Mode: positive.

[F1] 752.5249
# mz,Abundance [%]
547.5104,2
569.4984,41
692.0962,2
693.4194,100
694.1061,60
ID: Composition C40H76NNaO8P+; not identified further. This scan alone may not settle the call. Much of the strong signal is not assigned to this ion. Retention 1005 s.

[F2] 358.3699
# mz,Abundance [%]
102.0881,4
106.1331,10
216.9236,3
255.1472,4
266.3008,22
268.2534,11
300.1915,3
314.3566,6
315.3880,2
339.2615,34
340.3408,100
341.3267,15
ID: Tentative composition C22H48NO2+. Much of the strong signal is not assigned to this ion. Retention 1008 s.

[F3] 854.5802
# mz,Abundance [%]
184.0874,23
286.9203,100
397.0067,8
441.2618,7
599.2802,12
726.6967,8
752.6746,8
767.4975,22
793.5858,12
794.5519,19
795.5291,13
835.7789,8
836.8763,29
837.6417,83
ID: Tentative composition C43H85NO13P+. This scan alone may not settle the call. Much of the strong signal is not assigned to this ion. Retention 1008 s.

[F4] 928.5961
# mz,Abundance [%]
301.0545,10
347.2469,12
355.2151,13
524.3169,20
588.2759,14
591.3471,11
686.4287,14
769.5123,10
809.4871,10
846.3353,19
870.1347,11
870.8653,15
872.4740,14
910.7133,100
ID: Tentative composition C49H87NO13P+. Retention 1010 s.

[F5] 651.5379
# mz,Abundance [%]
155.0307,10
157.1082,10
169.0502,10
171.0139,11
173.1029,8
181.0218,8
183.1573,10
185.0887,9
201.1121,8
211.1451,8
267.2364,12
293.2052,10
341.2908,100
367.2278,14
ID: Tentative composition C43H71O4+. Much of the strong signal is not assigned to this ion. Retention 1013 s.

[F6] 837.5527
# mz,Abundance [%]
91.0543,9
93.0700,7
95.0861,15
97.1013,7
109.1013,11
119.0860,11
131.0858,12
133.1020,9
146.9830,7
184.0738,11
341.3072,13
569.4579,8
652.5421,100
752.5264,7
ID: Composition C46H79NO10P+; not identified further. The selected precursor is its M+1 isotope peak. Retention 1013 s.

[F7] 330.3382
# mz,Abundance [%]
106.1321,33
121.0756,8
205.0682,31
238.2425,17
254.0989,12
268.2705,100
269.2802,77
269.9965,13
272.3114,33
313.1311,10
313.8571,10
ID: Tentative composition C20H44NO2+. Much of the strong signal is not assigned to this ion. Retention 1015 s.

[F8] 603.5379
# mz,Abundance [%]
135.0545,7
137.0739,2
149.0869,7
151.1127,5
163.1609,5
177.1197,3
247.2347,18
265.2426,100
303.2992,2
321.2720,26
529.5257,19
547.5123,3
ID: Tentative composition C39H71O4+. This scan alone may not settle the call. Much of the strong signal is not assigned to this ion. Retention 1016 s.

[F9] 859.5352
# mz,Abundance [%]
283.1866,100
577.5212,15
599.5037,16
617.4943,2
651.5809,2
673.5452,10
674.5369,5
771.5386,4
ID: Tentative composition C43H81NaO13P+. This scan alone may not settle the call. Retention 1020 s.

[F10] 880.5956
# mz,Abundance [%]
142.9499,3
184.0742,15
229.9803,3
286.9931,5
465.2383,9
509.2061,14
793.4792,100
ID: Tentative composition C45H87NO13P+. This scan alone may not settle the call. Retention 1021 s.

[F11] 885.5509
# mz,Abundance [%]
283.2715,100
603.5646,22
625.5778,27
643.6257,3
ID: Tentative composition C45H83NaO13P+. This scan alone may not settle the call. Much of the strong signal is not assigned to this ion. Retention 1023 s.

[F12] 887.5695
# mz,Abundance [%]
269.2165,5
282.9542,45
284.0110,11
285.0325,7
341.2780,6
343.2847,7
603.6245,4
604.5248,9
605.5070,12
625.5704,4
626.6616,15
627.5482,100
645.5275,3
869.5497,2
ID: Tentative composition C47H84O13P+. Retention 1030 s.

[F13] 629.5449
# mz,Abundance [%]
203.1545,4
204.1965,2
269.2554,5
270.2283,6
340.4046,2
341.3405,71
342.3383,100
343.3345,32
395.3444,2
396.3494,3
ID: Tentative composition C41H71O4+. The selected precursor is its M+2 isotope peak. Retention 1037 s.

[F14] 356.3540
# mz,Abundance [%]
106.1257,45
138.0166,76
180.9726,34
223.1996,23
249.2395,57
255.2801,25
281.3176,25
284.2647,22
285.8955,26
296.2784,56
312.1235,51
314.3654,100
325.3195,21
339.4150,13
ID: Tentative composition C22H46NO2+. Much of the strong signal is not assigned to this ion. Retention 1047 s.

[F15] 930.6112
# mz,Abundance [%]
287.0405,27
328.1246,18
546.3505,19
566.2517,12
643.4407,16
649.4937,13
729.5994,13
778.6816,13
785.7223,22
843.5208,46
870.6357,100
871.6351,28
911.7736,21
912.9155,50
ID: Tentative composition C49H89NO13P+. Retention 1047 s.

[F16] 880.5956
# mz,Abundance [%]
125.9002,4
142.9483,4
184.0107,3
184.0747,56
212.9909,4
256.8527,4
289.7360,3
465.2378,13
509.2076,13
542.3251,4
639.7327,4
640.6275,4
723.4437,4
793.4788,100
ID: Tentative composition C45H87NO13P+. This scan alone may not settle the call. Retention 1048 s.

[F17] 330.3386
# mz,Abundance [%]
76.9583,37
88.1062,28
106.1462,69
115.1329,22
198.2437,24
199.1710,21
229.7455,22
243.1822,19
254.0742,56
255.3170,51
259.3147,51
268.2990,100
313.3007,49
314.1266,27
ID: Tentative composition C20H44NO2+. Much of the strong signal is not assigned to this ion. Retention 1052 s.

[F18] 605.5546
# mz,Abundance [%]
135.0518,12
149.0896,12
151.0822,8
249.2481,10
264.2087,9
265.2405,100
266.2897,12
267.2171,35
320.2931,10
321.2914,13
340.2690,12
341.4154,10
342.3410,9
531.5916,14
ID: Composition C39H73O4+; not identified further. This scan alone may not settle the call. Much of the strong signal is not assigned to this ion. Retention 1057 s.

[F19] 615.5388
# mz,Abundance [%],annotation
93.0704,35,C7H9+
95.0861,44,C7H11+
97.1017,15,C7H13+
107.0862,24,C8H11+
109.1018,27,C8H13+
121.1019,27,C9H13+
123.1176,15,C9H15+
135.1178,16,C10H15+
191.1806,20,C14H23+
257.2274,9,C19H29+
327.2916,14,C20H39O3+
341.3070,100,C21H41O3+
395.3179,11,C24H43O4+
615.5381,53,C40H71O4+ (precursor)
ID: Tentative composition C40H71O4+. (p = 0.87). Retention 1065 s.

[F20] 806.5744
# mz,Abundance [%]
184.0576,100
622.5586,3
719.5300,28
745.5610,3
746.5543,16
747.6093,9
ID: Tentative composition C46H81NO8P+. This scan alone may not settle the call. Retention 1070 s.

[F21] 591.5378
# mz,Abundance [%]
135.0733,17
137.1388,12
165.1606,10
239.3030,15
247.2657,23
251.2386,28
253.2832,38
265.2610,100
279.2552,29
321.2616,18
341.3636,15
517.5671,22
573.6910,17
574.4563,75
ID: Tentative composition C38H71O4+. Much of the strong signal is not assigned to this ion. Retention 1072 s.

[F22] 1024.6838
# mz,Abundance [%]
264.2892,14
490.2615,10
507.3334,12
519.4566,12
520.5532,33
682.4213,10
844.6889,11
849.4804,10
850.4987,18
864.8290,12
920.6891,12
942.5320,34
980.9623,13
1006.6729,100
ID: Tentative composition C52H98NO18+. This scan alone may not settle the call. Retention 1075 s.

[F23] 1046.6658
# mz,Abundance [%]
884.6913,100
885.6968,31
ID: Tentative composition C52H97NNaO18+. This ion alone may not settle the call. Retention 1077 s.

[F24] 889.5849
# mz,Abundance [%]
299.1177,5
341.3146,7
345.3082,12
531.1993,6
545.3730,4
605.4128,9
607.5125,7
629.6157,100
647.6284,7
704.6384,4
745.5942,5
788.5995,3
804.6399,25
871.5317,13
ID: Tentative composition C47H86O13P+. This scan alone may not settle the call. Retention 1080 s.

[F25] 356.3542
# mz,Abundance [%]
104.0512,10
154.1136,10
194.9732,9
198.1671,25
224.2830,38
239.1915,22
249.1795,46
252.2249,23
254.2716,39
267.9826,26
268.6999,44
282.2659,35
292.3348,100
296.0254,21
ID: Composition C22H46NO2+; not identified further. Much of the strong signal is not assigned to this ion. Retention 1084 s.

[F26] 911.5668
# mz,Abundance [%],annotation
282.9626,69,C8H5NaO8P+
627.3234,3,
629.6043,31,
651.5367,100,
652.1837,4,
669.5178,7,
ID: Likely formula C47H85O13P ([M+Na]+, ion C47H85NaO13P+). This scan alone may not settle the call. (p = 0.76). Retention 1085 s.

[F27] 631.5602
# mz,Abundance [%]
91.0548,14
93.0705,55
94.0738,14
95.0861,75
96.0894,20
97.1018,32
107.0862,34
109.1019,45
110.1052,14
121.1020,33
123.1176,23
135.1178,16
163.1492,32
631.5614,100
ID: Low-mass fragments fit 163.1492 C12H19+, 135.1178 C10H15+, 123.1176 C9H15+, 121.1020 C9H13+, 109.1019 C8H13+, 107.0862 C8H11+, 97.1018 C7H13+, 95.0861 C7H11+, 93.0705 C7H9+, 91.0548 C7H7+. No confident formula. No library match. Retention 1086 s.

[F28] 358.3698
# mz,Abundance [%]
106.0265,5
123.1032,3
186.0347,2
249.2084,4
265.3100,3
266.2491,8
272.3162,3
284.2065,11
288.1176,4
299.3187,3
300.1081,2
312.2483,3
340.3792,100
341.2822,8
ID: Tentative composition C22H48NO2+. Retention 1087 s.

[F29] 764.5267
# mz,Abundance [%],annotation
93.0703,9,C7H9+
95.0861,18,C7H11+
109.1019,11,C8H13+
117.0705,9,C9H9+
119.0864,9,C9H11+
121.1019,10,C9H13+
131.0863,12,C10H11+
135.1175,9,C10H15+
184.0745,41,C5H15NO4P+
201.1650,8,C15H21+
265.2541,14,C18H33O+
328.2655,8,C22H34NO+
339.2914,74,C21H39O3+
623.5071,100,C41H67O4+
ID: Composition C43H75NO8P+; not identified further. This scan alone may not settle the call. (p = 0.98). Retention 1089 s.

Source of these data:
Organism: Homo sapiens
Mass spectrometer: LTQ Orbitrap Velos
Treatment: viral protein E plasmid
Time: 48 h
Strain: HEK293T
Material: cells
Project: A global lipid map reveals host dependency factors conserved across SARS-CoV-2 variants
